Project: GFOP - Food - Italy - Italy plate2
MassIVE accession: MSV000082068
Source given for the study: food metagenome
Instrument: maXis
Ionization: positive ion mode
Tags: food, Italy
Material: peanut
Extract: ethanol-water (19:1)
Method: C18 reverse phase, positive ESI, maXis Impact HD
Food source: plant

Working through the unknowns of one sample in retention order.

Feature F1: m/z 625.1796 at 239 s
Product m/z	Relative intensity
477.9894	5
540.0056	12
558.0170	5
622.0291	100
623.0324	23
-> Composition C28H33O16+; not identified further. Much of the strong signal is not assigned to this ion.

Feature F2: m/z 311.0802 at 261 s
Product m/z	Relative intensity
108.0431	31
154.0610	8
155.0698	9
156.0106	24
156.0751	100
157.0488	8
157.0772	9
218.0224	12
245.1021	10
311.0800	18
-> [M+H]+ of C12H14N4O4S, probably Sulfadimethoxine, COc1cc(NS(=O)(=O)c2ccc(N)cc2)nc(OC)n1.
Fragment ions: 311.0800 precursor; 245.1021 C12H13N4O2+ (loss of H2O2S); 218.0224 C6H8N3O4S+ (piece *S(=O)(=O)Nc1cc(OC)nc(OC)n1); 156.0751 C6H10N3O2+ (piece *Nc1cc(OC)nc(OC)n1); 156.0106 C6H6NO2S+ (piece *S(=O)(=O)c1ccc(N)cc1); 155.0698 C8H11O3+; 154.0610 C6H8N3O2+ (piece *Nc1cc(OC)nc(OC)n1); 108.0431 C6H6NO+
Candidates for C12H14N4O4S [M+H]+, with the chance of each: Sulfadimethoxine, COc1cc(NS(=O)(=O)c2ccc(N)cc2)nc(OC)n1 0.78; sulphamoprine, COc1cc(OC)nc(NS(=O)(=O)c2ccc(N)cc2)n1 0.09; Sulfadoxine, COc1ncnc(NS(=O)(=O)c2ccc(N)cc2)c1OC 0.05; none of these 0.08

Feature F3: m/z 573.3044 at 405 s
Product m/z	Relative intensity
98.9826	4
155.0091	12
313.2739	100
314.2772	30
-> Probably LPI 16:0, C25H49O12P, as [M+H]+.
Fragment ions: 313.2739 C19H37O3+; 155.0091 C3H8O5P+; 98.9826 H4O4P+

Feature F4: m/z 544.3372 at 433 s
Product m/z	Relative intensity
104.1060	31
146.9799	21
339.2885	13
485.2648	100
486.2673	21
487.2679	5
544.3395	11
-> Composition C26H52NNaO7P+; not identified further.

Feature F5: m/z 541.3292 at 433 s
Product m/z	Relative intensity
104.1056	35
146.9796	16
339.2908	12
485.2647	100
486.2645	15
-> Losses from the precursor: C4H8 to 485.2647. By mass alone: 104.1056 C5H14NO+. Commonly read as 104.1056 (choline), though other structures fit. No confident formula. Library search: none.

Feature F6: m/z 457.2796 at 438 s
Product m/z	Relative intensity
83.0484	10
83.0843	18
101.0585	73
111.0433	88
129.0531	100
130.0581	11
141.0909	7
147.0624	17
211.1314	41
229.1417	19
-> Ion formula probably C24H41O8+.
Fragment ions: 229.1417 C12H21O4+; 211.1314 C12H19O3+; 141.0909 C8H13O2+; 129.0531 C6H9O3+; 111.0433 C6H7O2+; 101.0585 C5H9O2+; 83.0843 C6H11+; 83.0484 C5H7O+

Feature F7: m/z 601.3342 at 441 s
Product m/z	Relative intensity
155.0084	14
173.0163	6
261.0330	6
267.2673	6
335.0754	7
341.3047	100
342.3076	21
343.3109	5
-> Probably LPI 18:0, C27H53O12P, as [M+H]+.
Fragment ions: 341.3047 C21H41O3+; 267.2673 C18H35O+; 155.0084 C3H8O5P+

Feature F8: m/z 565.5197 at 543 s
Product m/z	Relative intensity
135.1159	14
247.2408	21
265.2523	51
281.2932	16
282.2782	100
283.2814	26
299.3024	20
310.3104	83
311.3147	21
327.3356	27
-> Ion formula probably C36H69O4+. Much of the strong signal is not assigned to this ion.

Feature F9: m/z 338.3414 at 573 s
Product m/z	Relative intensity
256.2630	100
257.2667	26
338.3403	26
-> Likely N-cyclohexylhexadecanamide, CCCCCCCCCCCCCCCC(=O)NC1CCCCC1 or a close isomer (C22H43NO, [M+H]+).
Fragment ions: 338.3403 precursor; 256.2630 C16H34NO+ (loss of C6H10)
Candidates for C22H43NO [M+H]+, with the chance of each: N-cyclohexylhexadecanamide, CCCCCCCCCCCCCCCC(=O)NC1CCCCC1 0.75; none of these 0.25

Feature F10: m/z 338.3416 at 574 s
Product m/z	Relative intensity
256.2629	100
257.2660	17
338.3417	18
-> Likely N-cyclohexylhexadecanamide, CCCCCCCCCCCCCCCC(=O)NC1CCCCC1 or a close isomer (C22H43NO, [M+H]+). Class: Fatty Acyls.
Fragment ions: 338.3417 precursor; 256.2629 C16H34NO+ (loss of C6H10)
Candidates for C22H43NO [M+H]+, with the chance of each: N-cyclohexylhexadecanamide, CCCCCCCCCCCCCCCC(=O)NC1CCCCC1 0.75; none of these 0.25

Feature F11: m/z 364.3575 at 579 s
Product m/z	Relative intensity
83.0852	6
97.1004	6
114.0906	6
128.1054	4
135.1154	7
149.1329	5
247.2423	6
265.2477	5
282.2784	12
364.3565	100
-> Ion formula probably C24H46NO+.
Fragment ions: 364.3565 precursor; 282.2784 C18H36NO+ (loss of C6H10); 135.1154 C10H15+; 128.1054 C7H14NO+; 114.0906 C6H12NO+; 97.1004 C7H13+; 83.0852 C6H11+

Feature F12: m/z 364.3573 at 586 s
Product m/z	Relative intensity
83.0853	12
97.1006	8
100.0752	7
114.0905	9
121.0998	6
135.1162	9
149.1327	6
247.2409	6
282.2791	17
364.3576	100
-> Tentatively the lipid FA 18:1 amide of cyclohexylamine (C24H45NO, [M+H]+).
Fragment ions: 364.3576 precursor; 282.2791 C18H36NO+ (loss of C6H10); 247.2409 C18H31+; 135.1162 C10H15+; 121.0998 C9H13+; 114.0905 C6H12NO+; 100.0752 C5H10NO+; 97.1006 C7H13+; 83.0853 C6H11+

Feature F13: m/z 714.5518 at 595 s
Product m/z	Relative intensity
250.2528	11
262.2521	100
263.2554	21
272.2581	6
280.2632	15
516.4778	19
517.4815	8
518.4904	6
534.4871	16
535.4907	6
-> Tentatively the lipid HexCer 34:2;O3 (C40H75NO9, [M+H]+).
Fragment ions: 534.4871 C34H64NO3+; 518.4904 C34H64NO2+; 516.4778 C34H62NO2+; 280.2632 C18H34NO+; 272.2581 C16H34NO2+; 262.2521 C18H32N+; 250.2528 C17H32N+

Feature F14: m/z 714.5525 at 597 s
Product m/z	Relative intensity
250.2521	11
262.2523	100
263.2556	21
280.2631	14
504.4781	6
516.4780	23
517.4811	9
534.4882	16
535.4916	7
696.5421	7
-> Tentatively the lipid HexCer 34:2;O3 (C40H75NO9, [M+H]+).
Fragment ions: 534.4882 C34H64NO3+; 280.2631 C18H34NO+; 262.2523 C18H32N+; 250.2521 C17H32N+

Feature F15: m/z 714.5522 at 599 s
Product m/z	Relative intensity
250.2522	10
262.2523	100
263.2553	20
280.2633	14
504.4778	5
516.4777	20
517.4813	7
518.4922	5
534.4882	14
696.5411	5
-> Tentatively the lipid HexCer 34:2;O3 (C40H75NO9, [M+H]+).
Fragment ions: 696.5411 C40H74NO8+ (loss of H2O); 534.4882 C34H64NO3+; 518.4922 C34H64NO2+; 516.4777 C34H62NO2+; 504.4778 C33H62NO2+; 280.2633 C18H34NO+; 262.2523 C18H32N+; 250.2522 C17H32N+

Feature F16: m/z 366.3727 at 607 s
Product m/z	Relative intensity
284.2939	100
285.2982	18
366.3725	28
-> Likely N-cyclohexyloctadecanamide, CCCCCCCCCCCCCCCCCC(=O)NC1CCCCC1 or a close isomer (C24H47NO, [M+H]+).
Fragment ions: 366.3725 precursor; 284.2939 C18H38NO+ (loss of C6H10)
Candidates for C24H47NO [M+H]+, with the chance of each: N-cyclohexyloctadecanamide, CCCCCCCCCCCCCCCCCC(=O)NC1CCCCC1 0.78; none of these 0.22

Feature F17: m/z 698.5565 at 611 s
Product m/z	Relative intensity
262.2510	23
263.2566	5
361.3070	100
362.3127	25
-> Tentatively the lipid HexCer 34:2;O2 (C40H75NO8, [M+H]+).
Fragment ions: 361.3070 C24H41O2+; 262.2510 C18H32N+

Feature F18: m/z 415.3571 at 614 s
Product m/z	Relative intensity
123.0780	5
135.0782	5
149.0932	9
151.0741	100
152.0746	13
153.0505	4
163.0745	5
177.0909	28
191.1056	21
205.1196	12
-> Ion formula probably C28H47O2+.
Fragment ions: 205.1196 C13H17O2+; 191.1056 C12H15O2+; 177.0909 C11H13O2+; 163.0745 C10H11O2+; 151.0741 C9H11O2+
Candidates for C28H46O2 [M+H]+, with the chance of each: CC(C)=CCCC(C)CCCC(C)CCCC1(C)CCc2cc(O)c(C)c(C)c2O1 0.28; CC(C)=CCCC(C)CCCC(C)CCCC1(C)CCc2c(C)c(O)cc(C)c2O1 0.13; none of these 0.59

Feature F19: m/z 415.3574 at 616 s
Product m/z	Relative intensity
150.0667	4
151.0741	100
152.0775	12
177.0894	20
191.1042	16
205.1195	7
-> Ion formula probably C28H47O2+.
Fragment ions: 191.1042 C12H15O2+; 177.0894 C11H13O2+; 151.0741 C9H11O2+
Candidates for C28H46O2 [M+H]+, with the chance of each: CC(C)=CCCC(C)CCCC(C)CCCC1(C)CCc2cc(O)c(C)c(C)c2O1 0.28; CC(C)=CCCC(C)CCCC(C)CCCC1(C)CCc2c(C)c(O)cc(C)c2O1 0.13; none of these 0.59

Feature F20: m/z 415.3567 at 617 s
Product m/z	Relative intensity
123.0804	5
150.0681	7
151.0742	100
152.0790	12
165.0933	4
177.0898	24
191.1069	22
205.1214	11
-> Ion formula probably C28H47O2+. Class: Prenol lipids.
Fragment ions: 205.1214 C13H17O2+; 177.0898 C11H13O2+; 151.0742 C9H11O2+; 123.0804 C8H11O+
Candidates for C28H46O2 [M+H]+, with the chance of each: CC(C)=CCCC(C)CCCC(C)CCCC1(C)CCc2cc(O)c(C)c(C)c2O1 0.28; CC(C)=CCCC(C)CCCC(C)CCCC1(C)CCc2c(C)c(O)cc(C)c2O1 0.13; none of these 0.59

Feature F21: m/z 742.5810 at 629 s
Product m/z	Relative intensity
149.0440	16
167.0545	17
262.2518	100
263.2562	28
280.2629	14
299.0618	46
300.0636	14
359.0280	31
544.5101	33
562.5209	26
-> C42H80NO9+; most likely C42H79NO9 as [M+H]+. No structure assigned.

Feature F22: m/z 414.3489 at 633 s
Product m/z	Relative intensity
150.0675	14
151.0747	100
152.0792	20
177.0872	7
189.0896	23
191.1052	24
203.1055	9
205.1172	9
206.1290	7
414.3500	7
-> Formula candidates: C24H49NO2P+ 0.12. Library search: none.

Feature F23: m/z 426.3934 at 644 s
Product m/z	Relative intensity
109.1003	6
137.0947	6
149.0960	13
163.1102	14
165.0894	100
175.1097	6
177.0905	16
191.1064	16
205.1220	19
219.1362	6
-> Formula candidates: C26H52NO3+ 0.85. Top candidate: [M+H]+ of C26H51NO3. If C26H52NO3+: fragment formulas: 175.1097 C12H15O+, 165.0894 C10H13O2+, 163.1102 C11H15O+, 149.0960 C10H13O+, 137.0947 C9H13O+, 109.1003 C8H13+. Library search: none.

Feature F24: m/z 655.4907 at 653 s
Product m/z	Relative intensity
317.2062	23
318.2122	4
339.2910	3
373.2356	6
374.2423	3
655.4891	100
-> Ion formula probably C39H68NaO6+.
Fragment ions: 655.4891 precursor; 373.2356 C23H33O4+; 317.2062 C18H30NaO3+

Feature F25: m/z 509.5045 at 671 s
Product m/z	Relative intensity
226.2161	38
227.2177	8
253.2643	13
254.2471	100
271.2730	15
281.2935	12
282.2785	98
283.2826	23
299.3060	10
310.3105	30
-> [M+H]+ of C32H64N2O2; a weak lead is N-[2-(tetradecanoylamino)ethyl]hexadecanamide, CCCCCCCCCCCCCCCC(=O)NCCNC(=O)CCCCCCCCCCCCC or something close to it.
Fragment ions: 310.3105 C20H40NO+; 282.2785 C18H36NO+; 281.2935 C18H37N2+; 271.2730 C16H35N2O+; 254.2471 C16H32NO+; 226.2161 C14H28NO+
Candidates for C32H64N2O2 [M+H]+, with the chance of each: N-[2-(tetradecanoylamino)ethyl]hexadecanamide, CCCCCCCCCCCCCCCC(=O)NCCNC(=O)CCCCCCCCCCCCC 0.50; none of these 0.50

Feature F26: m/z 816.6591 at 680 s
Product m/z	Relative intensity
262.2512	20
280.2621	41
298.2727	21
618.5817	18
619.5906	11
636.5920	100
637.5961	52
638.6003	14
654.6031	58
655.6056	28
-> Tentatively the lipid HexCer 40:1;O4 (C46H89NO10, [M+H]+). A better scan would help confirm this.
Fragment ions: 654.6031 C40H80NO5+; 636.5920 C40H78NO4+; 618.5817 C40H76NO3+; 298.2727 C18H36NO2+; 280.2621 C18H34NO+; 262.2512 C18H32N+

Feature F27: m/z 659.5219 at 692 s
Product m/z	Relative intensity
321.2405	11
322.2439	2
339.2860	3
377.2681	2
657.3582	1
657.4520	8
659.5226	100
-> C39H72NaO6+; most likely C39H72O6 as [M+Na]+. No structure assigned. A better scan would help confirm this.
Fragment ions: 659.5226 precursor; 377.2681 C23H37O4+; 321.2405 C20H33O3+
Candidates for C39H72O6 [M+Na]+, with the chance of each: CCCCCCC(O)CC=CCCCCCCCC(=O)OCCCOC(=O)CCCCCCCC=CCC(O)CCCCCC 0.09; CCCCCCC(O)CC=CCCCCCCCC(=O)OCC(C)OC(=O)CCCCCCCC=CCC(O)CCCCCC 0.05; none of these 0.86

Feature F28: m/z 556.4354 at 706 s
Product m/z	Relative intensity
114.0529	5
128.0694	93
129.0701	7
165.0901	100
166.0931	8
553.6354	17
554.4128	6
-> Ion formula probably C35H58NO4+.
Fragment ions: 165.0901 C10H13O2+; 128.0694 C6H10NO2+

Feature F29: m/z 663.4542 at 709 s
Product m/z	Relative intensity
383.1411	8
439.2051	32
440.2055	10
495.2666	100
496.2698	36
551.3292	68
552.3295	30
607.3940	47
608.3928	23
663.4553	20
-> [M+H]+ of C42H63O4P, probably Tris(2,4-di-tert-butylphenyl)phosphate, CC(C)(C)c1ccc(OP(=O)(Oc2ccc(C(C)(C)C)cc2C(C)(C)C)Oc2ccc(C(C)(C)C)cc2C(C)(C)C)c(C(C)(C)C)c1.

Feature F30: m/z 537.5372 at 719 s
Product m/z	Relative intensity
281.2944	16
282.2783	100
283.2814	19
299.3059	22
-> [M+H]+ of C34H68N2O2; a weak lead is N-[2-(hexadecanoylamino)ethyl]hexadecanamide, CCCCCCCCCCCCCCCC(=O)NCCNC(=O)CCCCCCCCCCCCCCC or something close to it.
Fragment ions: 299.3059 C18H39N2O+; 282.2783 C18H36NO+; 281.2944 C18H37N2+
Candidates for C34H68N2O2 [M+H]+, with the chance of each: N-[2-(hexadecanoylamino)ethyl]hexadecanamide, CCCCCCCCCCCCCCCC(=O)NCCNC(=O)CCCCCCCCCCCCCCC 0.68; none of these 0.32

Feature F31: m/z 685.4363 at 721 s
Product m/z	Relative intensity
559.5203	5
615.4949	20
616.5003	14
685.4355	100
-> Ion formula probably C42H63NaO4P+. This ion alone may not settle the call.

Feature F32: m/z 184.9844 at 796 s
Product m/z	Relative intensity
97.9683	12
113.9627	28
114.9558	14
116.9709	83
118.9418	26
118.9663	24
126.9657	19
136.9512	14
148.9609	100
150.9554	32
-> Likely inorganic or metal-containing ion.

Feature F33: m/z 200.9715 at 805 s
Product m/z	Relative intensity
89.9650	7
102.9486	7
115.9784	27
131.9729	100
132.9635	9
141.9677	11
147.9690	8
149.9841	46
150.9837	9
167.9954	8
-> Likely inorganic or metal-containing ion.
